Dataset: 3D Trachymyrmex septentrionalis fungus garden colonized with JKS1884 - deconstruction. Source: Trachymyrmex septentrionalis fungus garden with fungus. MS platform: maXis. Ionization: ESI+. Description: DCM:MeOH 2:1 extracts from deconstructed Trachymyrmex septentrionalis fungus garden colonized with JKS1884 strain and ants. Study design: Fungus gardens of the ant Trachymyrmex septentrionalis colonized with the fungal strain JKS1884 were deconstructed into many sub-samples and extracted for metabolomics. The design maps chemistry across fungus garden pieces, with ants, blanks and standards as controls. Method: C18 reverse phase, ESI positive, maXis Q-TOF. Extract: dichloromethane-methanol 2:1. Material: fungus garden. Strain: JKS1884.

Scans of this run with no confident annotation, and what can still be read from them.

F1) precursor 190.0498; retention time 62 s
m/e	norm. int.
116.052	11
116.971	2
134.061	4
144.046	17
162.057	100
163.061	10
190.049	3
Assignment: Best ion formula, uncertain: C10H8NO3+. This spectrum alone may not be enough to confirm it.

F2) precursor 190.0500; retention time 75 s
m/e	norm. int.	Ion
116.051	15
117.052	2
144.044	12	C9H6NO+ loss of CH2O2
145.050	2
162.055	100	C9H8NO2+ loss of CO
163.057	9
Assignment: [M+H]+ of C10H7NO3, probably Kynurenic acid, O=C(O)c1cc(=O)c2ccccc2[nH]1. Class: Quinolines and derivatives. Confidence 0.80.
Candidates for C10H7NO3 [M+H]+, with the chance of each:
Kynurenic acid, O=C(O)c1cc(=O)c2ccccc2[nH]1: 0.80
8-hydroxy-2-quinolinecarboxylic acid, O=C(O)c1ccc2cccc(O)c2n1: 0.05
none of these: 0.15

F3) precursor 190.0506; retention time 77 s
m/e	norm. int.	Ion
116.051	12
134.059	4
144.045	15	C9H6NO+ loss of CH2O2
145.049	4
162.056	100	C9H8NO2+ loss of CO
163.059	14
190.051	3	precursor
Assignment: [M+H]+ of C10H7NO3, probably Kynurenic acid, O=C(O)c1cc(=O)c2ccccc2[nH]1. Class: Quinolines and derivatives. Confidence 0.80.
Candidates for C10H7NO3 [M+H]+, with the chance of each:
Kynurenic acid, O=C(O)c1cc(=O)c2ccccc2[nH]1: 0.80
8-hydroxy-2-quinolinecarboxylic acid, O=C(O)c1ccc2cccc(O)c2n1: 0.05
none of these: 0.15

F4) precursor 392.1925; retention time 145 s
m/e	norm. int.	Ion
114.103	24	C5H12N3+
120.083	24
149.029	13
234.075	100	C10H10N4O3+•
235.094	9
236.082	9
252.078	8
333.144	12
375.163	9
392.191	49	precursor
Assignment: Likely formula C18H25N5O5 ([M+H]+, ion C18H26N5O5+). Class: Carboxylic acids and derivatives. Confidence 0.75.
Candidates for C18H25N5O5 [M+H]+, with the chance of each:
Estatin A, N=C(N)NCCCCNC(=O)C(Cc1ccccc1)NC(=O)C1OC1C(=O)O: 0.48
NCCCCN=C(N)NC(=O)C(Cc1ccccc1)NC(=O)C1OC1C(=O)O: 0.05
none of these: 0.47

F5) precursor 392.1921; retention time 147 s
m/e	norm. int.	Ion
114.103	16	C5H12N3+
120.082	42	C8H10N+
160.077	10	C10H10NO+
190.090	10
198.055	9	C12H8NO2+ loss of C6H18N4O3
206.080	16	C9H10N4O2+•
234.078	100	C12H12NO4+ loss of C6H14N4O
235.082	14
333.145	16	C17H21N2O5+ loss of CH5N3
392.192	48	precursor
Assignment: Likely formula C18H25N5O5 ([M+H]+, ion C18H26N5O5+). This scan alone may not settle the call. Confidence 0.77.
Candidates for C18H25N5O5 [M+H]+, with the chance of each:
Estatin A, N=C(N)NCCCCNC(=O)C(Cc1ccccc1)NC(=O)C1OC1C(=O)O: 0.31
NCCCCN=C(N)NC(=O)C(Cc1ccccc1)NC(=O)C1OC1C(=O)O: 0.08
none of these: 0.61

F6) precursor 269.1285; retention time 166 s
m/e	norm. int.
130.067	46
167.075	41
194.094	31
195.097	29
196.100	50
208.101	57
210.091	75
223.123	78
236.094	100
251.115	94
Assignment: Formula: undetermined. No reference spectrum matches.

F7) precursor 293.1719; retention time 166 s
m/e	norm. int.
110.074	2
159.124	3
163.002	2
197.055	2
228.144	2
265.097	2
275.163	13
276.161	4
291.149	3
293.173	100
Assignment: Best ion formula, uncertain: C15H26NaO4+. This scan alone may not settle the call.

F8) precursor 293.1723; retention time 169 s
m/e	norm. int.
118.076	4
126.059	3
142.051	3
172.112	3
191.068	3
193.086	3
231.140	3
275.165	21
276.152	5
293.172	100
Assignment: Best ion formula, uncertain: C15H26NaO4+. This scan alone may not settle the call.

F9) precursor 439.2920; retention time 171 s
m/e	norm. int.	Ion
116.071	10	C5H10NO2+
180.104	2
199.180	7	C11H23N2O+
213.124	100	C10H17N2O3+
214.128	11
227.138	2
437.239	6
Assignment: Tentatively CCC(C)C(N)C(=O)NC(CC(C)C)C(=O)N1CCCC1C(=O)N1CCCC1C(=O)O or a related isomer (C22H38N4O5, [M+H]+). Class: Polypeptides. Confidence 0.51.
Candidates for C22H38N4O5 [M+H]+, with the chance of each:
CCC(C)C(N)C(=O)NC(CC(C)C)C(=O)N1CCCC1C(=O)N1CCCC1C(=O)O: 0.15
CCC(C)C(NC(=O)C(N)CC(C)C)C(=O)N1CCCC1C(=O)N1CCCC1C(=O)O (in silico): 0.06
CC(C)CC(N)C(=O)NC(CC(C)C)C(=O)N1CCCC1C(=O)N1CCCC1C(=O)O (in silico): 0.05
CCC(C)C(N)C(=O)NC(C(=O)N1CCCC1C(=O)N1CCCC1C(=O)O)C(C)CC (in silico): 0.04
none of these: 0.70

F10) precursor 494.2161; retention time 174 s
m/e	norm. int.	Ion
116.018	21
144.012	18	C5H6NO2S+
144.101	28	C7H14NO2+
151.115	33
162.023	100	C5H8NO3S+
169.121	37
213.123	61	C10H17N2O3+
227.113	21	C8H19O7+
245.123	42	C15H19NS+•
419.183	13
Assignment: Likely formula C20H35N3O9S ([M+H]+, ion C20H36N3O9S+). Class: Carboxylic acids and derivatives. Confidence 0.88.
Candidates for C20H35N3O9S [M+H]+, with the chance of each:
NC(CCC(=O)NC(CSC(CCCCCCCO)CC(=O)O)C(=O)NCC(=O)O)C(=O)O (in silico): 0.18
none of these: 0.82

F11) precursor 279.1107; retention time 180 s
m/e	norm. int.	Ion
105.072	4
120.080	4
133.104	4
148.038	5
161.101	4
233.126	4
236.056	100	C12H9N2NaO2+•
237.059	11
277.173	5
279.109	60	precursor
Assignment: Likely formula C15H16N2O2 ([M+Na]+, ion C15H16N2NaO2+). This scan alone may not settle the call. Confidence 0.77.
Candidates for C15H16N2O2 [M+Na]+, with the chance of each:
Quinolactacin B, CC(C)C1N=C(O)c2c1n(C)c1ccccc1c2=O: 0.15
none of these: 0.85

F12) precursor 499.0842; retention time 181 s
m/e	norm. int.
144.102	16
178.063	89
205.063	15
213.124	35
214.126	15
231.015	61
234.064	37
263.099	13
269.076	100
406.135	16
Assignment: Probably not a sample metabolite as such: calcium adduct ion, CaC16H24N2O12Na+. Confidence 0.50.

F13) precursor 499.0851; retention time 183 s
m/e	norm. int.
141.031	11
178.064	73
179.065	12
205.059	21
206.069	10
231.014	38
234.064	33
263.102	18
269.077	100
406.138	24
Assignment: Probably not a sample metabolite as such: calcium adduct ion, CaC16H24N2O12Na+. Confidence 0.50.

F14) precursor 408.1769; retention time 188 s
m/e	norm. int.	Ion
152.108	24	C9H14NO+
153.112	3
166.050	100	C8H8NO3+
167.057	3
204.066	20	C11H10NO3+
232.063	7
234.110	8	C8H16N3O5+ loss of C11H10O2
249.090	3
277.082	3
345.143	5	C18H21N2O5+ loss of CH5NO2
Assignment: Best ion formula, uncertain: C19H26N3O7+. Confidence 0.60.

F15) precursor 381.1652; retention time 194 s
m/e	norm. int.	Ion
120.088	5
123.047	8
162.062	4
178.052	20
204.066	22	C11H10NO3+ loss of C7H15NO4
222.077	100	C11H12NO4+ loss of C7H13NO3
223.080	19
234.113	17	C13H16NO3+ loss of C5H9NO4
331.217	7
332.222	4
Assignment: Best ion formula, uncertain: C18H25N2O7+. Confidence 0.63.

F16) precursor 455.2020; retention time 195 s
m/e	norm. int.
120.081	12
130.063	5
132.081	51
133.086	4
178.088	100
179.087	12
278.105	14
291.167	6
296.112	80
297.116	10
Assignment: Low-mass fragments fit 132.081 C9H10N+, 120.081 C8H10N+. Formula: undetermined. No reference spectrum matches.

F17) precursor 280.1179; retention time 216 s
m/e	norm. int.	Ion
130.038	7
145.048	7
176.048	6
178.050	100	C9H8NO3+ loss of C5H10O2
179.053	11
191.033	10
192.065	43	C10H10NO3+ loss of C4H8O2
233.130	9
234.113	29	C13H16NO3+ loss of CH2O2
278.151	7
Assignment: Likely formula C14H17NO5 ([M+H]+, ion C14H18NO5+). Confidence 0.71.

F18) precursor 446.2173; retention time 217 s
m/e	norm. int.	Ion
120.081	100	C8H10N+
121.084	8
131.051	6
149.063	7
166.088	37
167.087	8
175.077	7
203.069	12
217.123	9	C14H17O2+
245.115	18
Assignment: Best ion formula, uncertain: C24H32NO7+. This scan alone may not settle the call. Confidence 0.79.

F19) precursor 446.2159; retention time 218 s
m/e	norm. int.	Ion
120.081	100	C8H10N+
121.085	12
131.051	8
166.087	30	C9H12NO2+
192.099	9
199.119	6
203.070	19	C12H11O3+
217.130	14
245.079	40
245.121	16	C18H15N+•
Assignment: Best ion formula, uncertain: C24H32NO7+. This scan alone may not settle the call. Confidence 0.79.

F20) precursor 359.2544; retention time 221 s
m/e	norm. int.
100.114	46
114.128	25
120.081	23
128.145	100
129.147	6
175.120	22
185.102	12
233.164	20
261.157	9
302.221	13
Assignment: Low-mass fragments fit 128.145 C8H18N+, 120.081 C8H10N+, 114.128 C7H16N+. Commonly read as 120.081 (phenylalanine immonium), though other structures fit. Formula: undetermined. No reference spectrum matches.

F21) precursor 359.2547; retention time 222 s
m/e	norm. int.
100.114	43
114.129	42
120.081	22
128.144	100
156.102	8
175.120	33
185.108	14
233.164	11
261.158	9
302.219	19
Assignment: Low-mass fragments fit 128.144 C8H18N+, 120.081 C8H10N+, 114.129 C7H16N+. Commonly read as 120.081 (phenylalanine immonium), though other structures fit. Formula: undetermined. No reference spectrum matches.

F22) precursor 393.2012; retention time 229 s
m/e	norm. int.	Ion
166.050	17	C8H8NO3+
175.114	3
178.050	39	C9H8NO3+
179.057	4
222.082	3
234.066	3
234.113	100	C13H16NO3+ loss of C7H13NO3
235.117	16
236.117	2
391.199	3
Assignment: Best ion formula, uncertain: C20H29N2O6+. Confidence 0.66.

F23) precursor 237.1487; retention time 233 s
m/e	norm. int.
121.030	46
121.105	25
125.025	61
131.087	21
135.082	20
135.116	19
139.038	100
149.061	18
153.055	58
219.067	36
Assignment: Likely formula C14H20O3 ([M+H]+, ion C14H21O3+).

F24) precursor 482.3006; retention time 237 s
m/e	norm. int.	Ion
190.159	11	C13H20N+
375.203	14
379.203	8	C23H27N2O3+ loss of C5H13NO
393.215	12
433.248	96	C27H33N2O3+ loss of CH7NO
434.253	33
451.258	100	C27H35N2O4+ loss of CH5N
452.262	28
453.267	8
482.300	49	precursor
Assignment: Best ion formula, uncertain: C28H40N3O4+. Confidence 0.58.
Candidates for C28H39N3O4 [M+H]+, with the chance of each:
Citrinadin B, CNC12CN3C(C)CCCC3CC1(O)C(C)(C)C1(C2)C(=O)Nc2c(C(=O)C3OC3(C)C)cccc21: 0.34
none of these: 0.66

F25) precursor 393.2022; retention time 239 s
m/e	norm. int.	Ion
166.048	4
171.117	3
178.050	59	C9H8NO3+
179.054	5
192.066	23	C10H10NO3+
232.099	2
234.113	100	C13H16NO3+ loss of C7H13NO3
235.118	9
Assignment: Best ion formula, uncertain: C20H29N2O6+. Confidence 0.66.

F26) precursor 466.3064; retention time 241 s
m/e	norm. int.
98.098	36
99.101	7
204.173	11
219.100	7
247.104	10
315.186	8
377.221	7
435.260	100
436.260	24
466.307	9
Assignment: Best ion formula, uncertain: C28H40N3O3+. This scan alone may not settle the call.

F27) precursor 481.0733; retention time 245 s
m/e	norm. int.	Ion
141.030	11	C5H5N2O3+
178.064	16
198.032	7
205.063	5
231.014	100
232.017	11
233.010	8	C12H9OS2+
234.065	4
251.066	19	C11H11N2O5+
388.124	6
Assignment: Likely formula C20H20N2O8S2 ([M+H]+, ion C20H21N2O8S2+). Confidence 0.81.
Candidates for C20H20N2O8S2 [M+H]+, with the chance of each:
Gliovirin, COc1ccc(C2SSC34CC56OC5C=CC(O)C6ON3C(=O)C2NC4=O)c(O)c1OC: 0.18
COc1ccc(C2SC3NC(=O)C4(CC56OC5C=CC(O)C6ON4C3=O)S2)c(O)c1OC: 0.06
none of these: 0.76

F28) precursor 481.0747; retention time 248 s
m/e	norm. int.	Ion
109.023	7
111.044	9	C6H7O2+
141.031	17
178.062	14	C10H10O3+•
188.060	10
205.060	16	C10H9N2O3+
231.013	100	C8H7O8+
232.022	12
233.006	14
441.254	8
Assignment: Likely formula C20H20N2O8S2 ([M+H]+, ion C20H21N2O8S2+). This scan alone may not settle the call. Confidence 0.75.
Candidates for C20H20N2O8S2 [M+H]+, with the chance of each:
Gliovirin, COc1ccc(C2SSC34CC56OC5C=CC(O)C6ON3C(=O)C2NC4=O)c(O)c1OC: 0.13
COc1ccc(C2SC3NC(=O)C4(CC56OC5C=CC(O)C6ON4C3=O)S2)c(O)c1OC: 0.04
none of these: 0.83

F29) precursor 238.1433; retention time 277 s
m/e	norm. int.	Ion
109.066	6	C7H9O+ loss of C6H11NO2
117.068	4
119.085	7	C9H11+ loss of C4H9NO3
136.113	30	C9H14N+ loss of C4H6O3
137.096	16	C9H13O+ loss of C4H7NO2
148.079	7
150.136	5
178.122	100	C11H16NO+ loss of C2H4O2
179.125	21
238.146	5	precursor
Assignment: Likely formula C13H19NO3 ([M+H]+, ion C13H20NO3+). This scan alone may not settle the call. Confidence 0.82.

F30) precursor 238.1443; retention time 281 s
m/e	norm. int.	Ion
107.076	9
109.065	10	C7H9O+ loss of C6H11NO2
119.083	10
122.094	6
136.112	42	C9H14N+ loss of C4H6O3
137.096	6	C9H13O+ loss of C4H7NO2
148.073	9
150.127	6	C10H16N+ loss of C3H4O3
178.123	100	C11H16NO+ loss of C2H4O2
238.144	19	precursor
Assignment: Likely formula C13H19NO3 ([M+H]+, ion C13H20NO3+). This scan alone may not settle the call. Confidence 0.83.
